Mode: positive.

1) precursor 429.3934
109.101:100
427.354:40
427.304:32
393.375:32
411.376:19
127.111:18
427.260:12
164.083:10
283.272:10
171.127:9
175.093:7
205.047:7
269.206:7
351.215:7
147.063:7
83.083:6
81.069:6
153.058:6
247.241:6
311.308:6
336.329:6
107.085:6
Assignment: Tentative composition C26H53O4+. It comes off at 503 s.

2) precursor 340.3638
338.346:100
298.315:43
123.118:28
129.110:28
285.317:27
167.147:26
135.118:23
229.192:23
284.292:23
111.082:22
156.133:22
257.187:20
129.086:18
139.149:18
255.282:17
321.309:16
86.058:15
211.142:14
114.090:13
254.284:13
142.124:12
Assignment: Neutral losses: C3H6 to 298.315. Fragments with one fitting formula: 139.149 C10H19+. It comes off at 509 s.

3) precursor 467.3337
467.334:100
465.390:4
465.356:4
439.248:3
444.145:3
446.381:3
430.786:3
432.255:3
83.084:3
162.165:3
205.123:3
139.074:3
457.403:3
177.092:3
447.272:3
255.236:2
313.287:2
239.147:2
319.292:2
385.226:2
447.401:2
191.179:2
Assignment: Tentative composition C27H47O6+. This scan alone may not settle the call. It comes off at 510 s.

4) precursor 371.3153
129.054:100 <C6H9O3+>
147.065:89 <C6H11O4+>
259.189:15 <C14H27O4+>
369.321:15
101.059:15 <C5H9O2+>
353.365:13
148.068:12
241.182:11
83.050:10 <C5H7O+>
130.061:10
111.042:10
371.310:9
105.038:8
244.200:8
242.180:7
109.103:7
317.250:6
83.084:6 <C6H11+>
156.108:6
214.183:6
324.336:5
87.024:4
Assignment: The ion is C22H43O4+. This scan alone may not settle the call. Estimated probability 0.97. It comes off at 502 s.

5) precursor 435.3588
98.984:100 <H4O4P+>
311.297:16
267.171:8 <C12H28O4P+>
433.287:7
312.303:6
116.995:4
Assignment: Tentative composition C24H52O4P+. Estimated probability 0.67. It comes off at 498 s.
Chance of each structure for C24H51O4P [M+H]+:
  21% didodecyl hydrogen phosphate, CCCCCCCCCCCCOP(=O)(O)OCCCCCCCCCCCC
  5% bis(2-butyloctyl) hydrogen phosphate, CCCCCCC(CCCC)COP(=O)(O)OCC(CCCC)CCCCCC
  4% Tris(2-ethylhexyl)phosphate, CCCCC(CC)COP(=O)(OCC(CC)CCCC)OCC(CC)CCCC
  70% other

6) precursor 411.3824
109.101:100 <C8H13+>
393.367:16
110.103:15
136.080:15
127.112:13 <C8H15O+>
111.071:13
409.256:13
165.164:12 <C12H21+>
411.388:11
107.086:10 <C8H11+>
121.096:10
129.088:10
81.071:9
137.130:9
151.149:9
147.119:9
125.135:8
189.128:7
267.038:7
346.186:7
139.145:6
291.309:6
Assignment: Tentative composition C26H51O3+. Estimated probability 0.84. It comes off at 503 s.

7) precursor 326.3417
326.342:100 <C21H44NO+ precursor>
284.295:75 <C18H38NO+ loss of C3H6>
285.299:14
324.325:7
286.317:5
133.084:5
83.089:4
184.972:4
270.316:4 <C18H40N+ loss of C3H4O>
Assignment: The ion is C21H44NO+. This scan alone may not settle the call. Estimated probability 0.91. It comes off at 505 s.
Chance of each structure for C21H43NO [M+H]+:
  9% N-propan-2-yloctadecanamide, CCCCCCCCCCCCCCCCCC(=O)NC(C)C
  6% 16-methyl-N-propan-2-ylheptadecanamide, CC(C)CCCCCCCCCCCCCCC(=O)NC(C)C
  85% other

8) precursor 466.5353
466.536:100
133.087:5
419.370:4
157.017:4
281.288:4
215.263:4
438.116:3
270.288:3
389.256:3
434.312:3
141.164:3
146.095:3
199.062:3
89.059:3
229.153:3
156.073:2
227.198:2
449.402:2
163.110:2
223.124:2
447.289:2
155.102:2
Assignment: Tentative composition C32H68N+. It comes off at 499 s.

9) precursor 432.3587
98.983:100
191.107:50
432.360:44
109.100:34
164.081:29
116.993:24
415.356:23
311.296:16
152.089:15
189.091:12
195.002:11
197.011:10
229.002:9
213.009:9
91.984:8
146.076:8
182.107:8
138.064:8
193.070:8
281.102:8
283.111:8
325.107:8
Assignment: Unknown. It comes off at 506 s.

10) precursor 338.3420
338.342:100 <C22H44NO+ precursor>
321.314:12 <C22H41O+ loss of NH3>
303.307:7
109.100:7 <C8H13+>
83.085:6 <C6H11+>
97.102:6 <C7H13+>
111.116:5 <C8H15+>
212.201:4 <C13H26NO+>
128.109:4
114.090:3 <C6H12NO+>
81.070:3 <C6H9+>
322.316:3
137.130:3
135.118:3 <C10H15+>
100.076:3 <C5H10NO+>
149.133:3 <C11H17+>
170.155:3
107.085:3 <C8H11+>
268.262:3 <C17H34NO+ loss of C5H10>
142.118:2
181.158:2 <C12H21O+>
95.085:2 <C7H11+>
Assignment: C22H44NO+; most likely C22H43NO as [M+H]+. No structure assigned. Class: Fatty Acyls. Estimated probability 0.92. It comes off at 500 s.

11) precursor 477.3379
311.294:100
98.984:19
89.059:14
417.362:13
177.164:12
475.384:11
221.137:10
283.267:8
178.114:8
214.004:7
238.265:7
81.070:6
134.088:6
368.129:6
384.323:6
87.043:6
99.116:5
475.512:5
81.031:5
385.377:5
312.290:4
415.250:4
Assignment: Fragments with one fitting formula: 99.116 C7H15+, 89.059 C4H9O2+, 87.043 C4H7O2+, 81.070 C6H9+. It comes off at 497 s.

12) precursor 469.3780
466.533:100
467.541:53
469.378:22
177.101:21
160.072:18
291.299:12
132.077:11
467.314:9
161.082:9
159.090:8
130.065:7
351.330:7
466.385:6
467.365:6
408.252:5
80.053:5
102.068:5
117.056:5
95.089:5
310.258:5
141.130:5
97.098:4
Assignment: Tentative composition C30H49N2O2+. Much of the strong signal is not assigned to this ion. It comes off at 495 s.

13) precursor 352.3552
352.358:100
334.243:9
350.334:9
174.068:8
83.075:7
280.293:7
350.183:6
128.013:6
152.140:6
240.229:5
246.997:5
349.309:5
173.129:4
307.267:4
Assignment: Tentative composition C23H46NO+. This scan alone may not settle the call. It comes off at 507 s.

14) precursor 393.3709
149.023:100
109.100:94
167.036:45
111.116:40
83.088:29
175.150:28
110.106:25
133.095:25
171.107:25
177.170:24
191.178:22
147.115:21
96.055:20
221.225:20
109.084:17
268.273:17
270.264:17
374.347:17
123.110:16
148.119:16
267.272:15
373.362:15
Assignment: Tentative composition C26H49O2+. This scan alone may not settle the call. It comes off at 502 s.

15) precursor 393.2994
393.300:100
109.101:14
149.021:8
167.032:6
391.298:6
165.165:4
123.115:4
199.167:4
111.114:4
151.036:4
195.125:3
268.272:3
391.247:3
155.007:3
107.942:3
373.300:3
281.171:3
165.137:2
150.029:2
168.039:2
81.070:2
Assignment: Tentative composition C24H41O4+. This scan alone may not settle the call. It comes off at 501 s.

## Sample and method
Organism: Homo sapiens
Instrument: maXis
Study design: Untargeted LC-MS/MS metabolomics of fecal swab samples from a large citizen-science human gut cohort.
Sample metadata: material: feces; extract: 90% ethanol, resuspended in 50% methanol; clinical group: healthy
Project: AmericanGut3K dataset
